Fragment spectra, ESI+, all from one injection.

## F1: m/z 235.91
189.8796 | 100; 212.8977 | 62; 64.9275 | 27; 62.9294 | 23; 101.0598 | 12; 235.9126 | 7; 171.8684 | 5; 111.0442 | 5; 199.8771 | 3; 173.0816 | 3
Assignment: Likely inorganic or metal-containing ion. Elutes at 651 s.

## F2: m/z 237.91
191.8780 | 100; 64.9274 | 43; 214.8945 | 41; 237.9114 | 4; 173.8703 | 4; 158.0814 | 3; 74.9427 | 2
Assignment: Likely inorganic or metal-containing ion. Elutes at 656 s.

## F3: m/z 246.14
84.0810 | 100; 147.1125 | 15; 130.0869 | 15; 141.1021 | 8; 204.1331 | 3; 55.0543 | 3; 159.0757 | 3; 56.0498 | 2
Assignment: Fragments with one fitting formula: 141.1021 C7H13N2O+. Formula: undetermined. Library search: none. Elutes at 658 s.

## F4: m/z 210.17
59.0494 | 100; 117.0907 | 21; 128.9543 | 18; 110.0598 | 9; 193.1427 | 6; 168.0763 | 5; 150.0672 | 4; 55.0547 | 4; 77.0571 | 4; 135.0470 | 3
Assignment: Formula: undetermined. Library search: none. Elutes at 650 s.

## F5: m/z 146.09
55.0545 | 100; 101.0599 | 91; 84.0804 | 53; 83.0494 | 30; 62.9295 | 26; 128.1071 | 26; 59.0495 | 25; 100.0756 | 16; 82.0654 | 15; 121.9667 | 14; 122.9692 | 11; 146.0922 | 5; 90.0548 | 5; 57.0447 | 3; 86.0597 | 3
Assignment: Formula: undetermined. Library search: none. Elutes at 647 s.

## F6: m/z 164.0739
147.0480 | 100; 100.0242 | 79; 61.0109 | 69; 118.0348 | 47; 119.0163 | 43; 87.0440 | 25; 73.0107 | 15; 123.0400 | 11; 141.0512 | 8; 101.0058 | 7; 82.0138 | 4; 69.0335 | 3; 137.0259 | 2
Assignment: Fragments with one fitting formula: 87.0440 C4H7O2+. Formula: undetermined. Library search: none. Elutes at 655 s.

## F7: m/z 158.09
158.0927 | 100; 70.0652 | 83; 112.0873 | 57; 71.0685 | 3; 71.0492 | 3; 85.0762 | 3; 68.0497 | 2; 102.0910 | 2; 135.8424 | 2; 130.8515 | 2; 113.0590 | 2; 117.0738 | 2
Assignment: Formula: undetermined. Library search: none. Elutes at 657 s.

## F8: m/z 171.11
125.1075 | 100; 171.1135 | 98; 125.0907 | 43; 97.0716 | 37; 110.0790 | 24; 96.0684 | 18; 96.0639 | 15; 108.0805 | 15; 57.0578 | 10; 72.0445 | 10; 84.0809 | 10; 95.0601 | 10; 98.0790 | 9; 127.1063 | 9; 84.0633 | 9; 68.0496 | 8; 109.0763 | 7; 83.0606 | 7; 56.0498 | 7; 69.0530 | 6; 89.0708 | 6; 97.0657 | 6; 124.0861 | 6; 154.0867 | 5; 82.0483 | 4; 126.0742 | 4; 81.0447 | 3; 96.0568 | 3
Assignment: Fragments with one fitting formula: 95.0601 C5H7N2+, 89.0708 C3H9N2O+. Formula: undetermined. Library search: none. Elutes at 654 s.

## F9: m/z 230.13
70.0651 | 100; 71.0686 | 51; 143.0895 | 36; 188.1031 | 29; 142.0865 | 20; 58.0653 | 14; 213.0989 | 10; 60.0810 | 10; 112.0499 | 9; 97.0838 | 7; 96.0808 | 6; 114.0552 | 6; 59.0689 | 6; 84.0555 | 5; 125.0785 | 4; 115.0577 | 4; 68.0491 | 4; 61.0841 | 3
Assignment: Fragments with one fitting formula: 96.0808 C6H10N+, 84.0555 C3H6N3+, 70.0651 C4H8N+, 60.0810 C3H10N+, 58.0653 C3H8N+. Commonly read as 70.0651 (proline immonium), though other structures fit. Formula: undetermined. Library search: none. Elutes at 654 s.

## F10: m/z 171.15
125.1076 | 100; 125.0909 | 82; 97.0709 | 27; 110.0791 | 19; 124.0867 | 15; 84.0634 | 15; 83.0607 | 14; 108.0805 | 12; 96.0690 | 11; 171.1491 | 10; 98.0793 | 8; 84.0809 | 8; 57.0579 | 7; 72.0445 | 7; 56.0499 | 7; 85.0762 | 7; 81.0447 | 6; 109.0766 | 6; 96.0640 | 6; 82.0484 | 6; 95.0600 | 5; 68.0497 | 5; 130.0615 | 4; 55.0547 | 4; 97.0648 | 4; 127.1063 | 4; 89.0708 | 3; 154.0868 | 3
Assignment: Fragments with one fitting formula: 125.1076 C7H13N2+, 85.0762 C4H9N2+, 84.0809 C5H10N+, 83.0607 C4H7N2+, 72.0445 C3H6NO+, 56.0499 C3H6N+. Formula: undetermined. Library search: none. Elutes at 648 s.

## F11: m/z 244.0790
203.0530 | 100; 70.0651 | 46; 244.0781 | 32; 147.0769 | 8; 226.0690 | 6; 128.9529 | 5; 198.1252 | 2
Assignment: Fragments with one fitting formula: 70.0651 C4H8N+. Commonly read as 70.0651 (proline immonium), though other structures fit. Formula: undetermined. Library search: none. Elutes at 651 s.

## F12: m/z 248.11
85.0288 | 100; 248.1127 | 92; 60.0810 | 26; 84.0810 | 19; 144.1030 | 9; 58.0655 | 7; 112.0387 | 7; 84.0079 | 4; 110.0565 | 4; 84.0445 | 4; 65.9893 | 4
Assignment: Fragments with one fitting formula: 84.0810 C5H10N+, 60.0810 C3H10N+, 58.0655 C3H8N+. Commonly read as 84.0810 (lysine or pipecolate immonium), though other structures fit. Formula: undetermined. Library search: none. Elutes at 650 s.

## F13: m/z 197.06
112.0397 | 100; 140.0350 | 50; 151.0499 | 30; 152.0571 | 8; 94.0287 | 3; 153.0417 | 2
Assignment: Formula: undetermined. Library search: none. Elutes at 659 s.

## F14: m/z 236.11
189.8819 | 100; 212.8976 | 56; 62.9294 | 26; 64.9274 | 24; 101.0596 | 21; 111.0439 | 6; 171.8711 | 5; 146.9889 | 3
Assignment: Likely inorganic or metal-containing ion. Elutes at 654 s.

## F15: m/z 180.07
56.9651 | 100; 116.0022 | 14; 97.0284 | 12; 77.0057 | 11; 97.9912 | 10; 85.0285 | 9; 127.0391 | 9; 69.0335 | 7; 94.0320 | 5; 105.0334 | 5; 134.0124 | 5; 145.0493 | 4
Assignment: Probably not a sample metabolite as such: calcium adduct ion, CaC8H14NO+. Elutes at 655 s.

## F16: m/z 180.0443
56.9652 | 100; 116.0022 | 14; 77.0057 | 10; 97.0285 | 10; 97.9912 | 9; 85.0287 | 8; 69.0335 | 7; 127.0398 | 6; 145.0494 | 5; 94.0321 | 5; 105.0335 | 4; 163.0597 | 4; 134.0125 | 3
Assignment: Probably not a sample metabolite as such: calcium adduct ion, CaC6H10N3O+. Elutes at 652 s.

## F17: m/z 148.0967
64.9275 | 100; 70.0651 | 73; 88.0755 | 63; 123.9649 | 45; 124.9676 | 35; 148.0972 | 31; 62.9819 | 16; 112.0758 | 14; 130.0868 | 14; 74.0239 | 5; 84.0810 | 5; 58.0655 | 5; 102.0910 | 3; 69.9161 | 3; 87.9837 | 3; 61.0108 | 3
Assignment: Fragments with one fitting formula: 88.0755 C4H10NO+, 70.0651 C4H8N+. Commonly read as 70.0651 (proline immonium), though other structures fit. Formula: undetermined. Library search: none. Elutes at 653 s.

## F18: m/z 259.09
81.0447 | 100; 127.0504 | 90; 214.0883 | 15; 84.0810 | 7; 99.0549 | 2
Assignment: Fragments with one fitting formula: 81.0447 C4H5N2+. Formula: undetermined. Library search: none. Elutes at 654 s.

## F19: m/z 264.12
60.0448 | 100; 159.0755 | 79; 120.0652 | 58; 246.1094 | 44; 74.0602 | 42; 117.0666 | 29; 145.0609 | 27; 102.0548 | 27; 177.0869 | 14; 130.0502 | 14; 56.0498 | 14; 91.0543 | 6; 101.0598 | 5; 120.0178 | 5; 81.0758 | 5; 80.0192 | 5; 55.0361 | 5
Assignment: Fragments with one fitting formula: 145.0609 C5H9N2O3+, 130.0502 C5H8NO3+, 120.0652 C4H10NO3+, 102.0548 C4H8NO2+, 101.0598 C5H9O2+, 91.0543 C7H7+, 74.0602 C3H8NO+, 60.0448 C2H6NO+, 56.0498 C3H6N+. Formula: undetermined. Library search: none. Elutes at 657 s.

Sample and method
Species: Homo sapiens
Mass spectrometer: Q Exactive
This injection: smoking: NonSmoker; clinical group: resistant hypertension patients; extract: chloroform/methanol/water (1:3:1); material: urine; method: pHILIC, Q Exactive, positive mode MS/MS
Study: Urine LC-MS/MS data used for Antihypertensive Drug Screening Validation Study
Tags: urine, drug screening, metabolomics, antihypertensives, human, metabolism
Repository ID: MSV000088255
